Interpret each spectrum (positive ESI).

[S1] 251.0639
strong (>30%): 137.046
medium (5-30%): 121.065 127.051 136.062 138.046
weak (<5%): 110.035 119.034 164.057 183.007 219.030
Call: Small ions: 127.051 C5H7N2O2+. Retention 0.5 min.

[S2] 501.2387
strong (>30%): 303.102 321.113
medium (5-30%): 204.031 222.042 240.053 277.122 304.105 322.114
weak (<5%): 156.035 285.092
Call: Tentative formulas, best first: C30H33N2O5+, score 0.73. If right, neutral C30H32N2O5, [M+H]+. Under C30H33N2O5+: peaks explained: 321.113 C20H17O4+, 303.102 C20H15O3+, 277.122 C19H17O2+. Retention 0.8 min.

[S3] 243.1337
strong (>30%): 127.050 [C5H7N2O2+ (C6H12O2 lost)]
medium (5-30%): 97.970 109.038 110.023 [C5H4NO2+ (C6H15NO2 lost)] 117.054 [C5H9O3+ (C6H10N2O lost)] 138.025 156.008 176.981 184.971
weak (<5%): 84.046
Call: Best ion formula, uncertain: C11H19N2O4+. This scan alone may not settle the call. Estimated probability 0.89. Retention 0.9 min.

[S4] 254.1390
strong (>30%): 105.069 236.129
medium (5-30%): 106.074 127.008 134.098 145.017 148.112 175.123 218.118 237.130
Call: Neutral losses: H2O to 236.129. Small ions: 148.112 C10H14N+, 105.069 C8H9+. Retention 1.8 min.

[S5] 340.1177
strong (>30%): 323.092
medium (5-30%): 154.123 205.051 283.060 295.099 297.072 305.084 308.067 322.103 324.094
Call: Neutral losses: NH3 to 323.092. Tentative formulas, best first: C19H18NO5+, score 0.59; C11H22N3O7S+, score 0.39. Under C19H18NO5+: peaks explained: 323.092 C19H15O5+, 283.060 C16H11O5+. Retention 3.8 min.

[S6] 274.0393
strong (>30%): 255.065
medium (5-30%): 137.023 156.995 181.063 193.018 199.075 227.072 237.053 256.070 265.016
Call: Probably not a sample metabolite as such: calcium adduct ion, CaC9H15N2O3Cl+. Estimated probability 0.58. Retention 4.1 min.

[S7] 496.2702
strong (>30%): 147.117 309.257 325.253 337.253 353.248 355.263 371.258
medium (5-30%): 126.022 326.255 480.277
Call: Small ions: 147.117 C11H15+. Retention 4.8 min.

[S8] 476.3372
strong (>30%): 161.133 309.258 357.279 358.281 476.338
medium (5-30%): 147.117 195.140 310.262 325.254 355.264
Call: Small ions: 161.133 C12H17+, 147.117 C11H15+. Retention 5.4 min.

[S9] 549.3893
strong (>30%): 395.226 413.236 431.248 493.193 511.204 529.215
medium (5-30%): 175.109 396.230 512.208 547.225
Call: Unassigned. Retention 5.4 min.

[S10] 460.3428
strong (>30%): 442.332 [C28H44NO3+ (H2O lost)] 443.336 460.342 [C28H46NO4+ (precursor)]
medium (5-30%): 303.233 [C20H31O2+ (C8H15NO2 lost)] 425.312 444.336
weak (<5%): 161.132 175.112 355.261 458.329
Call: Ion C28H46NO4+, likely [M+H]+ of C28H45NO4; structure open. Estimated probability 0.80. Retention 6.3 min.

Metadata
Organism or sample type: Acinonyx jubatus
Acquired on: maXis
Material: feces
Method: C18 positive ESI maXis
Health: healthy
Time: DAY 80
Dataset: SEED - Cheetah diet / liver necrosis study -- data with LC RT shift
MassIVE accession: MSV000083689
